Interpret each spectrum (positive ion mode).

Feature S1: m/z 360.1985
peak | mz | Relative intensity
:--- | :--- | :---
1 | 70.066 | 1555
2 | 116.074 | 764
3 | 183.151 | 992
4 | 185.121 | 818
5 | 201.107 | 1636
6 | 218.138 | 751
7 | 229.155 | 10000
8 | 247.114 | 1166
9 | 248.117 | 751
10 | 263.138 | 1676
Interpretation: Tentative composition C16H30N3O4S+. RT = 136 s.
Peaks: 263.138 C14H19N2O3+ (C2H11NOS lost) | 247.114 C15H19OS+ (CH11N3O3 lost) | 229.155 C11H21N2O3+ (C5H9NOS lost) | 218.138 C10H20NO4+ (C6H10N2S lost) | 201.107 C9H17N2OS+ (C7H13NO3 lost) | 183.151 C10H19N2O+ (C6H11NO3S lost) | 70.066 C4H8N+
Ranked candidates for C16H29N3O4S [M+H]+: Met-Pro-Ile, CCC(C)C(NC(=O)C1CCCN1C(=O)C(N)CCSC)C(=O)O: 0.39 | Met-Pro-Leu, CSCCC(N)C(=O)N1CCCC1C(=O)NC(CC(C)C)C(=O)O: 0.05 | none of these: 0.56

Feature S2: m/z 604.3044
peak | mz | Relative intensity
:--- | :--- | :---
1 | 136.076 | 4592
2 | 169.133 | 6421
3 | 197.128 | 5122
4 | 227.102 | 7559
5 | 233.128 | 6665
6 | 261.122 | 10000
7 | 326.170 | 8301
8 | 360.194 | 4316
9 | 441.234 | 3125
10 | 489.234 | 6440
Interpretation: [M+H]+ of C29H41N5O9; probably beta-casochemotide-1, CC(C)C(NC(=O)C1CCCN1C(=O)C(N)Cc1ccc(O)cc1)C(=O)NC(CCC(=O)O)C(=O)N1CCCC1C(=O)O or a near isomer. RT = 137 s.
Peaks: 489.234 C24H33N4O7+ (C5H9NO2 lost) | 261.122 C14H17N2O3+ | 233.128 C13H17N2O2+ | 227.102 C10H15N2O4+ | 197.128 C10H17N2O2+ | 169.133 C9H17N2O+ | 136.076 C8H10NO+
Ranked candidates for C29H41N5O9 [M+H]+: beta-casochemotide-1, CC(C)C(NC(=O)C1CCCN1C(=O)C(N)Cc1ccc(O)cc1)C(=O)NC(CCC(=O)O)C(=O)N1CCCC1C(=O)O: 0.74 | none of these: 0.26

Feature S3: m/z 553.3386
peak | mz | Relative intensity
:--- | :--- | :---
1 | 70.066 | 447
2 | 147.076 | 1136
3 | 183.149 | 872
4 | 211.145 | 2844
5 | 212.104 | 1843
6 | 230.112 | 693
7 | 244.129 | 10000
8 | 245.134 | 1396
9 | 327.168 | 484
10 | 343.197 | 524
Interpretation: Tentatively CC(C)CC(N)C(=O)N1CCCC1C(=O)NC(C(=O)N1CCCC1C(=O)NC(CCC(N)=O)C(=O)O)C(C)C or a related isomer (C26H44N6O7, [M+H]+). RT = 131 s.
Peaks: 327.168 C14H23N4O5+ | 244.129 C10H18N3O4+ | 212.104 C9H14N3O3+ | 211.145 C11H19N2O2+ | 183.149 C10H19N2O+ | 147.076 C5H11N2O3+ | 70.066 C4H8N+
Ranked candidates for C26H44N6O7 [M+H]+: CC(C)CC(N)C(=O)N1CCCC1C(=O)NC(C(=O)N1CCCC1C(=O)NC(CCC(N)=O)C(=O)O)C(C)C: 0.51 | CCC(C)C(N)C(=O)N1CCCC1C(=O)NC(C(=O)N1CCCC1C(=O)NC(CCC(N)=O)C(=O)O)C(C)C (in silico): 0.07 | none of these: 0.42

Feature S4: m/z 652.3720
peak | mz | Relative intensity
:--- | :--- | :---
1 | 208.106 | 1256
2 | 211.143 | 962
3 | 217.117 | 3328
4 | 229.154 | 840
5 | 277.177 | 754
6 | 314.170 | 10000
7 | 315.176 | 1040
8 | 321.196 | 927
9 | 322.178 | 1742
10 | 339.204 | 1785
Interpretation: Ion C30H50N7O9+, likely [M+H]+ of C30H49N7O9; structure open. Class: Polypeptides. RT = 131 s.
Peaks: 321.196 C21H25N2O+ | 229.154 C11H21N2O3+ | 211.143 C11H19N2O2+
Ranked candidates for C30H49N7O9 [M+H]+: CC(C)CC(NC(=O)C1CCCN1C(=O)C(N)CCC(N)=O)C(=O)N1CCCC1C(=O)N1CCCC1C(=O)NC(C(=O)O)C(C)O (in silico): 0.13 | none of these: 0.87

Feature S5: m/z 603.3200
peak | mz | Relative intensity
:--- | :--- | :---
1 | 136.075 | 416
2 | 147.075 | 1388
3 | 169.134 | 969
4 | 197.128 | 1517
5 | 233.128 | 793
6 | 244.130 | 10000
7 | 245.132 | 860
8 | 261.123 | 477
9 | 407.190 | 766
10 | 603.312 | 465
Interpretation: [M+H]+ of C29H42N6O8; probably CC(C)C(N)C(=O)N1CCCC1C(=O)NC(Cc1ccc(O)cc1)C(=O)N1CCCC1C(=O)NC(CCC(N)=O)C(=O)O or a near isomer. RT = 129 s.
Peaks: 603.312 C29H43N6O8+ precursor | 261.123 C14H17N2O3+ | 244.130 C10H18N3O4+ | 233.128 C13H17N2O2+ | 197.128 C10H17N2O2+ | 169.134 C9H17N2O+ | 147.075 C5H11N2O3+ | 136.075 C8H10NO+
Ranked candidates for C29H42N6O8 [M+H]+: CC(C)C(N)C(=O)N1CCCC1C(=O)NC(Cc1ccc(O)cc1)C(=O)N1CCCC1C(=O)NC(CCC(N)=O)C(=O)O: 0.78 | none of these: 0.22

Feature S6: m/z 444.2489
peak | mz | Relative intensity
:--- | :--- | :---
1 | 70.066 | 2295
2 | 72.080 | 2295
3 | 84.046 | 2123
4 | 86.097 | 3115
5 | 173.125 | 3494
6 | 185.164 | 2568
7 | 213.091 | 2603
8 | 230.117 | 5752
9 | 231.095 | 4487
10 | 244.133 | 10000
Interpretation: Ion C19H34N5O7+, likely [M+H]+ of C19H33N5O7; structure open. A better scan would help confirm this. RT = 117 s.
Peaks: 244.133 C15H18NO2+ | 230.117 C14H16NO2+ | 213.091 C14H13O2+ | 185.164 C10H21N2O+ | 86.097 C5H12N+ | 72.080 C4H10N+ | 70.066 C4H8N+

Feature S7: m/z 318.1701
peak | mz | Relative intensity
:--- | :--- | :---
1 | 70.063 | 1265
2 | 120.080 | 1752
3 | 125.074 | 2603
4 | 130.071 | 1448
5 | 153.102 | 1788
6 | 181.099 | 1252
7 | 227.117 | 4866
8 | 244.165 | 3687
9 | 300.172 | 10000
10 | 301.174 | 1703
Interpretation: Tentative composition C18H24NO4+. A better scan would help confirm this. Much of the strong signal is not assigned to this ion. RT = 122 s

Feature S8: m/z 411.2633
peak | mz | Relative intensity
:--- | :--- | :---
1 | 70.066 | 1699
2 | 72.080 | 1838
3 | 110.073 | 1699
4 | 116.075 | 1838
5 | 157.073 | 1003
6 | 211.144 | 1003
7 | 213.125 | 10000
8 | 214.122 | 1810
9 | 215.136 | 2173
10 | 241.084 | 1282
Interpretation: Tentatively CC(C)C(N)C(=O)NC(C(=O)N1CCCC1C(=O)N1CCCC1C(=O)O)C(C)C or a related isomer (C20H34N4O5, [M+H]+). A better scan would help confirm this. RT = 129 s.
Peaks: 241.084 C10H13N2O5+ (C10H22N2 lost) | 214.122 C14H16NO+ (C6H19N3O4 lost) | 213.125 C10H17N2O3+ (C10H18N2O2 lost) | 211.144 C11H19N2O2+ | 157.073 C5H9N4O2+ | 72.080 C4H10N+ | 70.066 C4H8N+
Ranked candidates for C20H34N4O5 [M+H]+: CC(C)C(N)C(=O)NC(C(=O)N1CCCC1C(=O)N1CCCC1C(=O)O)C(C)C: 0.62 | CC(C)C(N)C(=O)N1CCCC1C(=O)OC(=O)C1CCCN1C(=O)C(N)C(C)C: 0.03 | none of these: 0.35

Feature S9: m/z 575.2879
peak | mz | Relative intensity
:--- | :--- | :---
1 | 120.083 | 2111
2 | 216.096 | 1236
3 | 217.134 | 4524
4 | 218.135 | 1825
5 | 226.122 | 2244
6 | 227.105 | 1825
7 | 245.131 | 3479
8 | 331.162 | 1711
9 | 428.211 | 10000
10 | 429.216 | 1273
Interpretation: Tentatively NC(=O)CCC(NC(=O)C1CCCN1C(=O)C1CCCN1C(=O)C(N)Cc1ccccc1)C(=O)NC(CO)C(=O)O or a related isomer (C27H38N6O8, [M+H]+). A better scan would help confirm this. RT = 119 s.
Peaks: 226.122 C15H16NO+ | 217.134 C13H17N2O+
Ranked candidates for C27H38N6O8 [M+H]+: NC(=O)CCC(NC(=O)C1CCCN1C(=O)C1CCCN1C(=O)C(N)Cc1ccccc1)C(=O)NC(CO)C(=O)O: 0.65 | none of these: 0.35

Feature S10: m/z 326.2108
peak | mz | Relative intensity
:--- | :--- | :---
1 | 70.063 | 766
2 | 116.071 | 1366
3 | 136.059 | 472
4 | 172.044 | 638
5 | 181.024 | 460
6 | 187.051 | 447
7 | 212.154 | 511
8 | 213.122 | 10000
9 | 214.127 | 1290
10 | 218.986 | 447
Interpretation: Ion C16H28N3O4+, likely [M+H]+ of C16H27N3O4; structure open. A better scan would help confirm this. RT = 106 s.
Peaks: 213.122 C10H17N2O3+ (C6H11NO lost) | 136.059 C4H10NO4+ (C12H18N2 lost) | 116.071 C5H10NO2+
Ranked candidates for C16H27N3O4 [M+H]+: Ile-Pro-Pro, CCC(C)C(N)C(=O)N1CCCC1C(=O)N1CCCC1C(=O)O: 0.28 | Leu-Pro-Pro, CC(C)CC(N)C(=O)N1CCCC1C(=O)N1CCCC1C(=O)O: 0.24 | none of these: 0.48

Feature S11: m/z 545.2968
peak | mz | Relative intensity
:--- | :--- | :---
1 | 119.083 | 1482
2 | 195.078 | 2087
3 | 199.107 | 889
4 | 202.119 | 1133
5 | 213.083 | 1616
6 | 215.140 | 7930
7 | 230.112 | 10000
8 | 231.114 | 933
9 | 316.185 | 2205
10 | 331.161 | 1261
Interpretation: Ion C23H41N6O9+, likely [M+H]+ of C23H40N6O9; structure open. A better scan would help confirm this. RT = 115 s.
Peaks: 215.140 C10H19N2O3+ | 213.083 C4H13N4O6+ | 202.119 C8H16N3O3+ | 199.107 C9H15N2O3+ | 195.078 C9H11N2O3+ | 119.083 C4H11N2O2+
Ranked candidates for C23H40N6O9 [M+H]+: CC(C)C(NC(=O)C1CCCN1C(=O)C(NC(=O)C(CCC(N)=O)NC(=O)C(N)C(C)O)C(C)O)C(=O)O (in silico): 0.09 | CCC(C)C(N)C(=O)NC(C(=O)NC(C(=O)NC(CC(N)=O)C(=O)N1CCCC1C(=O)O)C(C)O)C(C)O: 0.07 | none of these: 0.84

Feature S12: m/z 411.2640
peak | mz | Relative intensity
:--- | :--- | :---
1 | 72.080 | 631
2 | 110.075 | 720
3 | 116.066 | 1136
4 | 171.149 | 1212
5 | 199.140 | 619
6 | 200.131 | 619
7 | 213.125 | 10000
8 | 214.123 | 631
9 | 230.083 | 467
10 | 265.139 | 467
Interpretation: Tentative composition C20H35N4O5+. RT = 123 s.
Peaks: 214.123 C14H16NO+ (C6H19N3O4 lost) | 171.149 C9H19N2O+ | 72.080 C4H10N+
Ranked candidates for C20H34N4O5 [M+H]+: CC(C)C(N)C(=O)NC(C(=O)N1CCCC1C(=O)N1CCCC1C(=O)O)C(C)C: 0.39 | none of these: 0.61

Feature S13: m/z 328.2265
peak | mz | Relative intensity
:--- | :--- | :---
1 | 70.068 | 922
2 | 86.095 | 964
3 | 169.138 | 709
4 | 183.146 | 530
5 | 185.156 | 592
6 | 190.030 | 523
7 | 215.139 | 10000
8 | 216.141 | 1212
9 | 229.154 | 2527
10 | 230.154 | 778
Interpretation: Tentative composition C16H30N3O4+. A better scan would help confirm this. RT = 133 s.
Peaks: 230.154 C15H20NO+ (CH10N2O3 lost) | 229.154 C11H21N2O3+ (C5H9NO lost) | 215.139 C10H19N2O3+ (C6H11NO lost) | 86.095 C5H12N+
Ranked candidates for C16H29N3O4 [M+H]+: CCC(C)C(NC(=O)C1CCCN1C(=O)C(N)C(C)C)C(=O)O: 0.16 | Diprotin B, CC(C)CC(NC(=O)C1CCCN1C(=O)C(N)C(C)C)C(=O)O: 0.09 | Ile-Pro-Val, CCC(C)C(N)C(=O)N1CCCC1C(=O)NC(C(=O)O)C(C)C: 0.08 | none of these: 0.67

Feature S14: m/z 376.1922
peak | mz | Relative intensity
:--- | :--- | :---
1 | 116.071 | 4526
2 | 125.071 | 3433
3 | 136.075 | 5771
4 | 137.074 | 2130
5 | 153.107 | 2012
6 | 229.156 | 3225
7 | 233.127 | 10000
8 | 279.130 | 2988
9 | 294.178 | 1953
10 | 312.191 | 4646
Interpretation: Tentative composition C16H30N3O5S+. The call may need more than this one scan. RT = 119 s.
Peaks: 312.191 C15H26N3O4+ (CH4OS lost) | 294.178 C15H24N3O3+ (CH6O2S lost) | 233.127 C13H17N2O2+ (C3H13NO3S lost) | 229.156 C11H21N2O3+ (C5H9NO2S lost) | 137.074 C4H13N2OS+ | 136.075 C8H10NO+ | 125.071 C6H9N2O+ | 116.071 C5H10NO2+

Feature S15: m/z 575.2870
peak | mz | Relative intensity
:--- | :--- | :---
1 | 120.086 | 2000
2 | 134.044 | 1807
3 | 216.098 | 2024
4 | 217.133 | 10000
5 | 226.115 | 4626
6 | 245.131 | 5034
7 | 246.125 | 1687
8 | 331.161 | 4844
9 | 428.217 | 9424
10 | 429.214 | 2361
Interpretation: Tentatively NC(=O)CCC(NC(=O)C1CCCN1C(=O)C1CCCN1C(=O)C(N)Cc1ccccc1)C(=O)NC(CO)C(=O)O or a related isomer (C27H38N6O8, [M+H]+). A better scan would help confirm this. RT = 121 s.
Peaks: 429.214 C22H29N4O5+ (C5H10N2O3 lost) | 226.115 C5H16N5O5+ | 217.133 C13H17N2O+ | 216.098 C8H14N3O4+
Ranked candidates for C27H38N6O8 [M+H]+: NC(=O)CCC(NC(=O)C1CCCN1C(=O)C1CCCN1C(=O)C(N)Cc1ccccc1)C(=O)NC(CO)C(=O)O: 0.65 | none of these: 0.35

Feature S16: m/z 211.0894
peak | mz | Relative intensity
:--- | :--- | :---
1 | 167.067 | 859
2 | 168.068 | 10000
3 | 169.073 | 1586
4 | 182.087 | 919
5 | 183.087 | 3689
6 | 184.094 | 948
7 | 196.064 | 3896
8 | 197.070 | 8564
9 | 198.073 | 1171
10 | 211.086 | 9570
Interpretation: Likely Pyocyanin, C[n+]1c2ccccc2nc2c([O-])cccc21 (C13H10N2O, [M+H]+). RT = 127 s.
Peaks: 211.086 C13H11N2O+ precursor | 197.070 C12H9N2O+ (CH2 lost)
Ranked candidates for C13H10N2O [M+H]+: Pyocyanin, C[n+]1c2ccccc2nc2c([O-])cccc21: 0.86 | none of these: 0.14

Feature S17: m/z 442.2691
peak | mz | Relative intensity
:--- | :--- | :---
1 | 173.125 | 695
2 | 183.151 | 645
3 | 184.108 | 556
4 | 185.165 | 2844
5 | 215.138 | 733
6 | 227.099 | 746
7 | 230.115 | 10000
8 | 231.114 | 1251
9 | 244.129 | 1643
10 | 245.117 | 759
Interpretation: Tentative composition C20H36N5O6+. A better scan would help confirm this. RT = 108 s.
Peaks: 244.129 C10H18N3O4+ (C10H18N2O2 lost) | 230.115 C9H16N3O4+ | 227.099 C5H15N4O6+ | 215.138 C10H19N2O3+ | 185.165 C10H21N2O+ | 184.108 C8H14N3O2+ | 183.151 C10H19N2O+

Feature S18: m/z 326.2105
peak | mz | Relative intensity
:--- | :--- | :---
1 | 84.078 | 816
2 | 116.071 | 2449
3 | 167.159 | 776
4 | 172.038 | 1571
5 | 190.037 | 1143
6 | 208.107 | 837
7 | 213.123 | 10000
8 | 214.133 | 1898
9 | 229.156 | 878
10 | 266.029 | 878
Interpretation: Ion C16H28N3O4+, likely [M+H]+ of C16H27N3O4; structure open. A better scan would help confirm this. RT = 114 s.
Peaks: 229.156 C11H21N2O3+ (C5H7NO lost) | 214.133 C13H16N3+ (C3H12O4 lost) | 213.123 C10H17N2O3+ (C6H11NO lost) | 208.107 C10H14N3O2+ (C6H14O2 lost) | 172.038 C10H6NO2+ (C6H22N2O2 lost) | 116.071 C5H10NO2+
Ranked candidates for C16H27N3O4 [M+H]+: Ile-Pro-Pro, CCC(C)C(N)C(=O)N1CCCC1C(=O)N1CCCC1C(=O)O: 0.29 | Leu-Pro-Pro, CC(C)CC(N)C(=O)N1CCCC1C(=O)N1CCCC1C(=O)O: 0.27 | none of these: 0.44

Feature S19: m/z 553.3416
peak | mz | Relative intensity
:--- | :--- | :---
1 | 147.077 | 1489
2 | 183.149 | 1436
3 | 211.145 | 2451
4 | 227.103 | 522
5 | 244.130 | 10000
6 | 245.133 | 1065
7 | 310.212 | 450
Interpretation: Tentatively CC(C)CC(N)C(=O)N1CCCC1C(=O)NC(C(=O)N1CCCC1C(=O)NC(CCC(N)=O)C(=O)O)C(C)C or a related isomer (C26H44N6O7, [M+H]+). RT = 135 s.
Peaks: 244.130 C10H18N3O4+ | 211.145 C11H19N2O2+ | 183.149 C10H19N2O+ | 147.077 C5H11N2O3+
Ranked candidates for C26H44N6O7 [M+H]+: CC(C)CC(N)C(=O)N1CCCC1C(=O)NC(C(=O)N1CCCC1C(=O)NC(CCC(N)=O)C(=O)O)C(C)C: 0.54 | CCC(C)C(N)C(=O)N1CCCC1C(=O)NC(C(=O)N1CCCC1C(=O)NC(CCC(N)=O)C(=O)O)C(C)C (in silico): 0.07 | none of these: 0.39

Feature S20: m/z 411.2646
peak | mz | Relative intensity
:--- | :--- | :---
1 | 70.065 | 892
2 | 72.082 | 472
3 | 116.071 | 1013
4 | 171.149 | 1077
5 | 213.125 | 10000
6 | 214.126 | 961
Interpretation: [M+H]+ of C20H34N4O5; probably CC(C)C(N)C(=O)NC(C(=O)N1CCCC1C(=O)N1CCCC1C(=O)O)C(C)C or a near isomer. RT = 120 s.
Peaks: 213.125 C10H17N2O3+ (C10H18N2O2 lost) | 171.149 C9H19N2O+ | 116.071 C5H10NO2+ | 72.082 C4H10N+ | 70.065 C4H8N+
Ranked candidates for C20H34N4O5 [M+H]+: CC(C)C(N)C(=O)NC(C(=O)N1CCCC1C(=O)N1CCCC1C(=O)O)C(C)C: 0.78 | none of these: 0.22

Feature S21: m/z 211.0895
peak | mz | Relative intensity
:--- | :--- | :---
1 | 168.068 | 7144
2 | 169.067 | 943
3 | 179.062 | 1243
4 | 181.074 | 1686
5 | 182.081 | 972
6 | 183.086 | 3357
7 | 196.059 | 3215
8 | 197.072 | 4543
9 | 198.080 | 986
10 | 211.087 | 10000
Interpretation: Tentatively Pyocyanin, C[n+]1c2ccccc2nc2c([O-])cccc21 (C13H10N2O, [M+H]+). Class: Diazanaphthalenes. RT = 125 s.
Peaks: 211.087 C13H11N2O+ precursor | 197.072 C12H9N2O+ (CH2 lost) | 181.074 C12H9N2+ (CH2O lost) | 179.062 C12H7N2+ (CH4O lost)
Ranked candidates: Pyocyanin, C[n+]1c2ccccc2nc2c([O-])cccc21 as [M+H]+: 0.51 | C[n+]1c2ccccc2nc2cc(O)ccc21 as [M]+: 0.05 | none of these: 0.44

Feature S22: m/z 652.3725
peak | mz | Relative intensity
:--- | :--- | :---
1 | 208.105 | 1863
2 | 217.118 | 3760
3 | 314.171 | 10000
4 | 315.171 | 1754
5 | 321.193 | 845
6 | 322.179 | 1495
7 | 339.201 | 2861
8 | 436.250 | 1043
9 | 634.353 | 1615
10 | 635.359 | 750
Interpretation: Ion C30H50N7O9+, likely [M+H]+ of C30H49N7O9; structure open. RT = 129 s.
Peaks: 634.353 C30H48N7O8+ (H2O lost) | 208.105 C5H14N5O4+
Ranked candidates for C30H49N7O9 [M+H]+: CC(C)CC(NC(=O)C1CCCN1C(=O)C(N)CCC(N)=O)C(=O)N1CCCC1C(=O)N1CCCC1C(=O)NC(C(=O)O)C(C)O (in silico): 0.13 | none of these: 0.87

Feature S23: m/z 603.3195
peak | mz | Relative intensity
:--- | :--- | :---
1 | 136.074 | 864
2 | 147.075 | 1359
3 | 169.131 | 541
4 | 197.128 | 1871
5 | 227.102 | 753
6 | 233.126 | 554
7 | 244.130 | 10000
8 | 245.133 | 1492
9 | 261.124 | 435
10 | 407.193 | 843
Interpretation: [M+H]+ of C29H42N6O8; probably CC(C)C(N)C(=O)N1CCCC1C(=O)NC(Cc1ccc(O)cc1)C(=O)N1CCCC1C(=O)NC(CCC(N)=O)C(=O)O or a near isomer. RT = 127 s.
Peaks: 244.130 C10H18N3O4+ | 197.128 C10H17N2O2+ | 147.075 C5H11N2O3+
Ranked candidates for C29H42N6O8 [M+H]+: CC(C)C(N)C(=O)N1CCCC1C(=O)NC(Cc1ccc(O)cc1)C(=O)N1CCCC1C(=O)NC(CCC(N)=O)C(=O)O: 0.77 | none of these: 0.23

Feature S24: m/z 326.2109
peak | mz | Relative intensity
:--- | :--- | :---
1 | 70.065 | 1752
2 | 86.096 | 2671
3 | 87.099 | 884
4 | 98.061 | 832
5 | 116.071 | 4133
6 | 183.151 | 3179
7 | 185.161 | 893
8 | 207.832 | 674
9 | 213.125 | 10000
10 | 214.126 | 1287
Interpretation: Tentatively Ile-Pro-Pro, CCC(C)C(N)C(=O)N1CCCC1C(=O)N1CCCC1C(=O)O or a related isomer (C16H27N3O4, [M+H]+). RT = 124 s.
Peaks: 183.151 C10H19N2O+ (C6H9NO3 lost) | 116.071 C5H10NO2+ | 98.061 C5H8NO+ | 86.096 C5H12N+ | 70.065 C4H8N+
Ranked candidates for C16H27N3O4 [M+H]+: Ile-Pro-Pro, CCC(C)C(N)C(=O)N1CCCC1C(=O)N1CCCC1C(=O)O: 0.32 | Leu-Pro-Pro, CC(C)CC(N)C(=O)N1CCCC1C(=O)N1CCCC1C(=O)O: 0.26 | none of these: 0.42

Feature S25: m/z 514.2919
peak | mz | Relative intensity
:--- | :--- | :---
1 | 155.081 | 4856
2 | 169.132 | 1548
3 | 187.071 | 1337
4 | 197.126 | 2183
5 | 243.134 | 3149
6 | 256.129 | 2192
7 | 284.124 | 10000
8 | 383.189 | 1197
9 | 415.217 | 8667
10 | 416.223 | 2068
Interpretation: Ion C23H40N5O8+, likely [M+H]+ of C23H39N5O8; structure open. A better scan would help confirm this. RT = 135 s.
Peaks: 416.223 C20H34NO8+ (C3H6N4 lost) | 415.217 C18H31N4O7+ (C5H9NO lost) | 383.189 C17H27N4O6+ (C6H13NO2 lost) | 284.124 C12H18N3O5+ | 256.129 C11H18N3O4+ | 243.134 C11H19N2O4+ | 197.126 C5H17N4O4+ | 187.071 C7H11N2O4+ | 169.132 C9H17N2O+ | 155.081 C7H11N2O2+

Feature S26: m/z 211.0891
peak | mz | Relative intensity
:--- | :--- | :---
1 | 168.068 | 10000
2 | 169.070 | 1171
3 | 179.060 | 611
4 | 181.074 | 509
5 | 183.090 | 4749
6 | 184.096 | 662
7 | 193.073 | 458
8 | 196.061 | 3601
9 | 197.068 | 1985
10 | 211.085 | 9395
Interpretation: Likely Pyocyanin, C[n+]1c2ccccc2nc2c([O-])cccc21 (C13H10N2O, [M+H]+). RT = 118 s.
Peaks: 211.085 C13H11N2O+ precursor | 183.090 C12H11N2+ (CO lost) | 181.074 C12H9N2+ (CH2O lost) | 179.060 C12H7N2+ (CH4O lost)
Ranked candidates for C13H10N2O [M+H]+: Pyocyanin, C[n+]1c2ccccc2nc2c([O-])cccc21: 0.90 | none of these: 0.10

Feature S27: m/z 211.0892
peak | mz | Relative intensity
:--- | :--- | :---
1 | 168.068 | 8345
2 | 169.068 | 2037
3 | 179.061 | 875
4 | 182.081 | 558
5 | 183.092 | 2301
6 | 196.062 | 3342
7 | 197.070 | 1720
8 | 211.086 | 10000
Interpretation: Likely Pyocyanin, C[n+]1c2ccccc2nc2c([O-])cccc21 (C13H10N2O, [M+H]+). Class: Diazanaphthalenes. RT = 116 s.
Peaks: 211.086 C13H11N2O+ precursor | 197.070 C12H9N2O+ (CH2 lost) | 183.092 C12H11N2+ (CO lost) | 179.061 C12H7N2+ (CH4O lost)
Ranked candidates for C13H10N2O [M+H]+: Pyocyanin, C[n+]1c2ccccc2nc2c([O-])cccc21: 0.88 | none of these: 0.12

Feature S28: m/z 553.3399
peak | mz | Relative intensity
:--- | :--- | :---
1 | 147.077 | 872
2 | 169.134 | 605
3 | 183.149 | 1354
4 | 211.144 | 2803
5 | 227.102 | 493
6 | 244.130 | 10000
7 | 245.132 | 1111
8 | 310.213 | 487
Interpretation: Tentatively CC(C)CC(N)C(=O)N1CCCC1C(=O)NC(C(=O)N1CCCC1C(=O)NC(CCC(N)=O)C(=O)O)C(C)C or a related isomer (C26H44N6O7, [M+H]+). RT = 133 s.
Peaks: 244.130 C10H18N3O4+ | 211.144 C11H19N2O2+ | 183.149 C10H19N2O+ | 169.134 C9H17N2O+ | 147.077 C5H11N2O3+
Ranked candidates for C26H44N6O7 [M+H]+: CC(C)CC(N)C(=O)N1CCCC1C(=O)NC(C(=O)N1CCCC1C(=O)NC(CCC(N)=O)C(=O)O)C(C)C: 0.54 | CCC(C)C(N)C(=O)N1CCCC1C(=O)NC(C(=O)N1CCCC1C(=O)NC(CCC(N)=O)C(=O)O)C(C)C (in silico): 0.07 | none of these: 0.39

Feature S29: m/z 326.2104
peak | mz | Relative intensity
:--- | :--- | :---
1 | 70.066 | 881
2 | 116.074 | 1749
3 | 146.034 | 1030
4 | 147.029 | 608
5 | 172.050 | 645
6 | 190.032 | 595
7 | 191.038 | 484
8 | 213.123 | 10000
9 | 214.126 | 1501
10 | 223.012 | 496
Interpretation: Ion C16H28N3O4+, likely [M+H]+ of C16H27N3O4; structure open. A better scan would help confirm this. RT = 117 s.
Peaks: 213.123 C10H17N2O3+ (C6H11NO lost) | 172.050 C9H6N3O+ (C7H22O3 lost) | 146.034 C7H4N3O+ (C9H24O3 lost) | 70.066 C4H8N+
Ranked candidates for C16H27N3O4 [M+H]+: Ile-Pro-Pro, CCC(C)C(N)C(=O)N1CCCC1C(=O)N1CCCC1C(=O)O: 0.29 | Leu-Pro-Pro, CC(C)CC(N)C(=O)N1CCCC1C(=O)N1CCCC1C(=O)O: 0.27 | none of these: 0.44

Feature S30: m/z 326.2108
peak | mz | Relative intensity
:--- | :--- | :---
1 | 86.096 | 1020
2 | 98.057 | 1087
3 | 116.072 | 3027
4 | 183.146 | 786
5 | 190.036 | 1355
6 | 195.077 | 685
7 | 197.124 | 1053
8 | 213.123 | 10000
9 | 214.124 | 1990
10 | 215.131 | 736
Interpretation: Ion C16H28N3O4+, likely [M+H]+ of C16H27N3O4; structure open. A better scan would help confirm this. RT = 112 s.
Peaks: 213.123 C10H17N2O3+ (C6H11NO lost) | 195.077 C9H11N2O3+ (C7H17NO lost) | 116.072 C5H10NO2+ | 86.096 C5H12N+
Ranked candidates for C16H27N3O4 [M+H]+: Ile-Pro-Pro, CCC(C)C(N)C(=O)N1CCCC1C(=O)N1CCCC1C(=O)O: 0.31 | Leu-Pro-Pro, CC(C)CC(N)C(=O)N1CCCC1C(=O)N1CCCC1C(=O)O: 0.28 | none of these: 0.41

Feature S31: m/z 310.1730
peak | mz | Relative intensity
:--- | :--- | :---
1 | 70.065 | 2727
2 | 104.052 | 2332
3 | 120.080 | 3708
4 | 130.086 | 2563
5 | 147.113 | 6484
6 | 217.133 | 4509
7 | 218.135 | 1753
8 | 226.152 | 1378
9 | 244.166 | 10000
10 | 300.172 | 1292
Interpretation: Tentative composition C19H21FN3+. A better scan would help confirm this. Much of the strong signal is not assigned to this ion. RT = 137 s

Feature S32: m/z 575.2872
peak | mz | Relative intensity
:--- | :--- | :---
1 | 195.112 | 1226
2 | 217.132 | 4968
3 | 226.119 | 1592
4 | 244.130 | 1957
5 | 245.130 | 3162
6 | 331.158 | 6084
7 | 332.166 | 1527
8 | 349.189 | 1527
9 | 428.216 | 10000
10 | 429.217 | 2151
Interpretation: Tentatively NC(=O)CCC(NC(=O)C1CCCN1C(=O)C1CCCN1C(=O)C(N)Cc1ccccc1)C(=O)NC(CO)C(=O)O or a related isomer (C27H38N6O8, [M+H]+). A better scan would help confirm this. RT = 117 s.
Peaks: 332.166 C22H22NO2+ | 244.130 C10H18N3O4+ | 226.119 C10H16N3O3+ | 195.112 C10H15N2O2+
Ranked candidates for C27H38N6O8 [M+H]+: NC(=O)CCC(NC(=O)C1CCCN1C(=O)C1CCCN1C(=O)C(N)Cc1ccccc1)C(=O)NC(CO)C(=O)O: 0.63 | none of these: 0.37

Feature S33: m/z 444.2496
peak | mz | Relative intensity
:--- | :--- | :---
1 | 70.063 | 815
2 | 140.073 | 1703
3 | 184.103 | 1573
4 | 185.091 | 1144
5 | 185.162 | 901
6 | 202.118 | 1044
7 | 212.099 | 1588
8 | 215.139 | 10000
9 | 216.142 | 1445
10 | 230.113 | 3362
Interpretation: Ion C19H34N5O7+, likely [M+H]+ of C19H33N5O7; structure open. RT = 104 s.
Peaks: 230.113 C9H16N3O4+ | 215.139 C10H19N2O3+ | 202.118 C8H16N3O3+ | 185.091 C8H13N2O3+
Ranked candidates for C19H33N5O7 [M+H]+: CC(C)C(NC(=O)C1CCCN1C(=O)C(NC(=O)C(N)CCC(N)=O)C(C)O)C(=O)O (in silico): 0.14 | CC(C)C(NC(=O)C1CCCN1C(=O)C(CCC(N)=O)NC(=O)C(N)C(C)O)C(=O)O (in silico): 0.03 | none of these: 0.83

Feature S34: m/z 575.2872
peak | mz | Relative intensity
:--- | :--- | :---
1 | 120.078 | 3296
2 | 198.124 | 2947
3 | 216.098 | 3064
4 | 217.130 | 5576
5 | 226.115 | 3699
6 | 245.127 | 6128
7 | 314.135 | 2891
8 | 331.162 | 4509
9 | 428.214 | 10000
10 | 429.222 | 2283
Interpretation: Tentatively NC(=O)CCC(NC(=O)C1CCCN1C(=O)C1CCCN1C(=O)C(N)Cc1ccccc1)C(=O)NC(CO)C(=O)O or a related isomer (C27H38N6O8, [M+H]+). A better scan would help confirm this. RT = 131 s.
Peaks: 245.127 C14H17N2O2+ | 226.115 C5H16N5O5+ | 217.130 C8H17N4O3+ | 216.098 C8H14N3O4+ | 198.124 C9H16N3O2+ | 120.078 C3H10N3O2+
Ranked candidates for C27H38N6O8 [M+H]+: NC(=O)CCC(NC(=O)C1CCCN1C(=O)C1CCCN1C(=O)C(N)Cc1ccccc1)C(=O)NC(CO)C(=O)O: 0.70 | none of these: 0.30

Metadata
Organism: Pseudomonas aeruginosa
Mass spectrometer: microTOF LC
Extract: ethyl acetate/methanol
Genotype: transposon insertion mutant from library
Strain: PA14
Data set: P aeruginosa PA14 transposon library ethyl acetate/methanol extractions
